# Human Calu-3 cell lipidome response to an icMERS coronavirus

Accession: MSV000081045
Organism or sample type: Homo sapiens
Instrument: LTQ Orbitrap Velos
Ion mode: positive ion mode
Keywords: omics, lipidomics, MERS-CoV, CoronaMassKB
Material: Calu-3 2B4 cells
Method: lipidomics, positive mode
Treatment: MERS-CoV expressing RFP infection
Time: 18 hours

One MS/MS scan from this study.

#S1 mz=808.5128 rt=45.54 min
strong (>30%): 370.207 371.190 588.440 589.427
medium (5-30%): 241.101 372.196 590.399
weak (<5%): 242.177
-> Best ion formula, uncertain: C48H69N3NaO6+. What was isolated is the M+2 isotope of that ion. (p = 0.63)
